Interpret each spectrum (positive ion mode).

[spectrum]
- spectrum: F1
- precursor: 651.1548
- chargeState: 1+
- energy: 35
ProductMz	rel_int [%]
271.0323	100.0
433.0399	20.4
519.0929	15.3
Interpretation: Ion formula C29H31O17+; adduct and structure open. A better scan would help confirm this. RT 2852 s.

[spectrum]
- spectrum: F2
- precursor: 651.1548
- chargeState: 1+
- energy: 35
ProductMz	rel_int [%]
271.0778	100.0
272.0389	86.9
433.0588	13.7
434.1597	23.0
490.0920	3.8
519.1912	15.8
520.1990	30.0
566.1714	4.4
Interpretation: Ion formula probably C29H31O17+. A better scan would help confirm this. RT 2853 s.

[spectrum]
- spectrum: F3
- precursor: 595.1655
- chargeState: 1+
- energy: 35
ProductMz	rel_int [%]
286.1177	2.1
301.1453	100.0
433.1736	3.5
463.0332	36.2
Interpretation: Ion formula probably C27H31O15+. A better scan would help confirm this. RT 2853 s.

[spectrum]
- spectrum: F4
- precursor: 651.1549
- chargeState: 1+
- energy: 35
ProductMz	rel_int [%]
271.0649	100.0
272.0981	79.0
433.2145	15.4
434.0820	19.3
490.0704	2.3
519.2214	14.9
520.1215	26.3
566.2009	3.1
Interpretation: Ion formula C29H31O17+; adduct and structure open. A better scan would help confirm this. RT 2854 s.

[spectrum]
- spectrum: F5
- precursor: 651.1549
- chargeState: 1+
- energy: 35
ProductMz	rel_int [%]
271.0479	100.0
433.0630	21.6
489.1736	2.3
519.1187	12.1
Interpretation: Ion formula probably C29H31O17+. A better scan would help confirm this. Much of the strong signal is not assigned to this ion. RT 2851 s.

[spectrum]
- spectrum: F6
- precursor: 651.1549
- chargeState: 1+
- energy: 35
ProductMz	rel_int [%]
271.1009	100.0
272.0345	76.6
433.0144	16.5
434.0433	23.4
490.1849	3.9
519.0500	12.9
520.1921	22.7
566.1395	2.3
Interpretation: Ion formula C29H31O17+; adduct and structure open. A better scan would help confirm this. Much of the strong signal is not assigned to this ion. RT 2851 s.

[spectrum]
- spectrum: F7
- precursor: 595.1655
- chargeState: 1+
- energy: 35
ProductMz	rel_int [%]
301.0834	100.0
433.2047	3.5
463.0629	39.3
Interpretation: Ion formula probably C27H31O15+. A better scan would help confirm this. RT 2851 s.

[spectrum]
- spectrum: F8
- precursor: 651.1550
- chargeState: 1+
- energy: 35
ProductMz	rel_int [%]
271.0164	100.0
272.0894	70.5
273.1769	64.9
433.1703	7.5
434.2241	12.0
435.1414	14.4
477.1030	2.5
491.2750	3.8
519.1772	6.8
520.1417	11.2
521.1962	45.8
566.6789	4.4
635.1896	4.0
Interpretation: Ion formula probably C29H31O17+. A better scan would help confirm this. RT 2857 s.

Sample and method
Listed for the study as a whole: Petroselinum crispum, blank sample
Acquired on: LTQ-FT (Thermo Fisher Scientific)
This injection: organism: Petroselinum crispum; tissue: shoot; cultivar: Paramount
Dataset: LC-MS analysis of parsley
